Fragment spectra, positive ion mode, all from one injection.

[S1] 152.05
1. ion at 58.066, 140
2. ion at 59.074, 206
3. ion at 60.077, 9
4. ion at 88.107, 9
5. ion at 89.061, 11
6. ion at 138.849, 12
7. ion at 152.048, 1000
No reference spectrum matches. Formula: undetermined. Small ions: 89.061 C4H9O2+, 58.066 C3H8N+. Eluted at 1622 s.

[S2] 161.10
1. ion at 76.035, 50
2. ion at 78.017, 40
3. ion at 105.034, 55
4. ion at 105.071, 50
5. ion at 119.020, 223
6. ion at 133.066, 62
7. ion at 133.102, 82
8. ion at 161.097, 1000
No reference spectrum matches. Formula: undetermined. Eluted at 2421 s.

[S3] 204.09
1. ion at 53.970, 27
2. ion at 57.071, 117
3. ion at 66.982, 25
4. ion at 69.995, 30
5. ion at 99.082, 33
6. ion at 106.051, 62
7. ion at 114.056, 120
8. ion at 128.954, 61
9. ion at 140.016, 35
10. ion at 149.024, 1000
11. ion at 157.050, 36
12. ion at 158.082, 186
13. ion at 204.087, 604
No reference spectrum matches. Formula: undetermined. Small ions: 57.071 C4H9+. Eluted at 1531 s.

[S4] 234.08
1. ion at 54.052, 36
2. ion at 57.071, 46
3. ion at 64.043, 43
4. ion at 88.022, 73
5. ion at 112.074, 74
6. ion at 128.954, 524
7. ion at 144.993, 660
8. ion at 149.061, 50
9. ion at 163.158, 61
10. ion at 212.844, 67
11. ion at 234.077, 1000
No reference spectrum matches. Formula: undetermined. Small ions: 57.071 C4H9+. Eluted at 1480 s.

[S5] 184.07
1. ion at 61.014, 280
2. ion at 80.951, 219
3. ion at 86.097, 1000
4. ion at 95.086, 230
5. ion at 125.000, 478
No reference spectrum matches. Formula: undetermined. Eluted at 2189 s.

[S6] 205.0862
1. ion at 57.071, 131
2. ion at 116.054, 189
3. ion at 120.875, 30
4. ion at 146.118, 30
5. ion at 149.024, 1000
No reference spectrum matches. Formula: undetermined. Eluted at 2395 s.

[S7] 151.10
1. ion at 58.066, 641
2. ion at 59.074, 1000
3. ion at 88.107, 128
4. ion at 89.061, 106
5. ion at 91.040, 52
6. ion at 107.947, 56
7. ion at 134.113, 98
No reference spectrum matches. Formula: undetermined. Small ions: 58.066 C3H8N+. Eluted at 1591 s.

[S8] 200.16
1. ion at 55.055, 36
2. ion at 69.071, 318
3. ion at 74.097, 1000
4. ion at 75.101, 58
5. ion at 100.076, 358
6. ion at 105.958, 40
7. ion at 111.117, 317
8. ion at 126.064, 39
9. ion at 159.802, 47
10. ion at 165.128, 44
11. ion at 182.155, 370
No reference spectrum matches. Formula: undetermined. Eluted at 2432 s.

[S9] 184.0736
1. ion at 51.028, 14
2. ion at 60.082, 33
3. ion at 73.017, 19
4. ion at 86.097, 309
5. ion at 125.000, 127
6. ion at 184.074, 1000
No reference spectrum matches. Formula: undetermined. Small ions: 86.097 C5H12N+, 60.082 C3H10N+. Eluted at 1674 s.

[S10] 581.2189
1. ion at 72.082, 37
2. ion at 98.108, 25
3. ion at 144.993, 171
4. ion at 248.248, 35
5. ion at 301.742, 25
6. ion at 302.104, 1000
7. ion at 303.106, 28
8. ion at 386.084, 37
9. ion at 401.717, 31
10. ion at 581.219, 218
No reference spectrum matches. Formula: undetermined. Eluted at 2427 s.

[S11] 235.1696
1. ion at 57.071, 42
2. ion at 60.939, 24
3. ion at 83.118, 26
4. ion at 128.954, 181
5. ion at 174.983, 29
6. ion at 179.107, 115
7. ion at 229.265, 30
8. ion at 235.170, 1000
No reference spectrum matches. Formula: undetermined. Small ions: 57.071 C4H9+. Eluted at 2388 s.

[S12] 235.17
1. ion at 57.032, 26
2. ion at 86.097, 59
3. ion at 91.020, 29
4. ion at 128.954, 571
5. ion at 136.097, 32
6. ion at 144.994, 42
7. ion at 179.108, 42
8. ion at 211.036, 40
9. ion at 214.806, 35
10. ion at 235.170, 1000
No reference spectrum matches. Formula: undetermined. Small ions: 86.097 C5H12N+. Eluted at 2489 s.

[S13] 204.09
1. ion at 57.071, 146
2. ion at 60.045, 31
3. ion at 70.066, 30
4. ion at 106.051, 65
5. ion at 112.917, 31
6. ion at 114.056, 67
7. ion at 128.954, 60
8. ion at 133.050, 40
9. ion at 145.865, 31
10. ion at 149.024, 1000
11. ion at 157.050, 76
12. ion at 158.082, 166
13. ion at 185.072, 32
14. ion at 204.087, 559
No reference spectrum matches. Formula: undetermined. Eluted at 1502 s.

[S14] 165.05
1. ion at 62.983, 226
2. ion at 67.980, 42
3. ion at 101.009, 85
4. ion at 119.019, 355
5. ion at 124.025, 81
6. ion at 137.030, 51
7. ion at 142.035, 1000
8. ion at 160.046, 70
Reads as magnesium adduct ion (MgC6H9N2O2+). Eluted at 1928 s.

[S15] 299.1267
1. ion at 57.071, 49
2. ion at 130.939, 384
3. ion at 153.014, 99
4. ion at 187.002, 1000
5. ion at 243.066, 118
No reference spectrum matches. Formula: undetermined. Eluted at 1694 s.

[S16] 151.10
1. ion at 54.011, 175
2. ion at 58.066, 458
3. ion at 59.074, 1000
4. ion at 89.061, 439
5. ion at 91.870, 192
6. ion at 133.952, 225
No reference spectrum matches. Formula: undetermined. Small ions: 58.066 C3H8N+. Eluted at 2501 s.

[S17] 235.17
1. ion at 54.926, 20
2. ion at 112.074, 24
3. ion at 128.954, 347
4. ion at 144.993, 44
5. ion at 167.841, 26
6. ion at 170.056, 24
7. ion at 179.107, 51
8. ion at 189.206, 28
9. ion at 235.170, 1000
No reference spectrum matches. Formula: undetermined. Eluted at 1650 s.

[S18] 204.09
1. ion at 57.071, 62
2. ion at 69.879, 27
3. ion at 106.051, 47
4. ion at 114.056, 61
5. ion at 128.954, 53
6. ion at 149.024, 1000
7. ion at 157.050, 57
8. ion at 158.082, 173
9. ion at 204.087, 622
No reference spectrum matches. Formula: undetermined. Small ions: 57.071 C4H9+. Eluted at 1475 s.

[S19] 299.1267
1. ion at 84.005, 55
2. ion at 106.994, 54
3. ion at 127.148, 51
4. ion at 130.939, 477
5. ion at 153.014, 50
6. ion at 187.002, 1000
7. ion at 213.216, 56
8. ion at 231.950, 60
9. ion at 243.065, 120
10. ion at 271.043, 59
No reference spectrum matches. Formula: undetermined. Small ions: 127.148 C9H19+. Eluted at 1614 s.

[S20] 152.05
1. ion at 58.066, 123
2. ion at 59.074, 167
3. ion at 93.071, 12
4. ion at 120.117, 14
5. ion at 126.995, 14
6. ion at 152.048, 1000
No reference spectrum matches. Formula: undetermined. Small ions: 58.066 C3H8N+. Eluted at 2173 s.

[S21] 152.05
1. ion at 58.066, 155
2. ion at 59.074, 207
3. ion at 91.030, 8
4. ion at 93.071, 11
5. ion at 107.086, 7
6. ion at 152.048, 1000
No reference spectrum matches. Formula: undetermined. Small ions: 58.066 C3H8N+. Eluted at 1887 s.

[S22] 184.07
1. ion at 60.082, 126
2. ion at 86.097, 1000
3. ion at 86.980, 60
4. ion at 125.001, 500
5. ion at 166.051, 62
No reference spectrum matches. Formula: undetermined. Small ions: 60.082 C3H10N+. Eluted at 1556 s.

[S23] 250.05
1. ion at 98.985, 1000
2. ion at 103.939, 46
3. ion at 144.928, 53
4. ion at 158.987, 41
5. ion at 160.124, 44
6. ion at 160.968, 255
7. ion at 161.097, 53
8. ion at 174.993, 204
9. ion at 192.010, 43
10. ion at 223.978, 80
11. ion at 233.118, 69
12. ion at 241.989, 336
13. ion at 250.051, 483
Reads as inorganic or metal-containing ion. Eluted at 1454 s.

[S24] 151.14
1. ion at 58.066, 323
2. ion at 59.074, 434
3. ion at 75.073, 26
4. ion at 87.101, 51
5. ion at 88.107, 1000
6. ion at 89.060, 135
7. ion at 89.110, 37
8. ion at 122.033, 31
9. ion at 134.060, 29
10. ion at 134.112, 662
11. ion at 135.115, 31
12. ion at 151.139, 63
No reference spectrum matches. Formula: undetermined. Eluted at 1401 s.

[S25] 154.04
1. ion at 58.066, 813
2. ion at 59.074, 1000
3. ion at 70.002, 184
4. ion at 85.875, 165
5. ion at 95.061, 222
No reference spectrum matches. Formula: undetermined. Eluted at 1887 s.

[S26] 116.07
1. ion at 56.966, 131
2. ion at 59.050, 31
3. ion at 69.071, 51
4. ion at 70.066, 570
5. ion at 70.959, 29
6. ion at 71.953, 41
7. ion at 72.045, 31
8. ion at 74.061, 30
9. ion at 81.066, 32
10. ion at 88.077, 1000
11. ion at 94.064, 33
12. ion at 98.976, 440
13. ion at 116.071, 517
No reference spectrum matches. Formula: undetermined. Small ions: 88.077 C4H10NO+, 70.066 C4H8N+, 69.071 C5H9+. Eluted at 2312 s.

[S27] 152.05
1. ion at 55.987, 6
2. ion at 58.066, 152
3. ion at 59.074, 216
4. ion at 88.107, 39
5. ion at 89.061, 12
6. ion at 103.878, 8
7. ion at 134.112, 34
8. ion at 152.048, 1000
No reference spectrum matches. Formula: undetermined. Small ions: 89.061 C4H9O2+, 58.066 C3H8N+. Eluted at 1496 s.

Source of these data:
Organism: Caulobacter_sp
Mass spectrometer: Q Exactive
Preparation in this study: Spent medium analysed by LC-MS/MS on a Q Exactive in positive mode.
Strain: URHA0033
Method: Q Exactive, positive mode, LC-MS/MS
Material: spent medium
Treatment: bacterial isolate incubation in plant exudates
Dataset: Avena isolates exudates uptake
Accession: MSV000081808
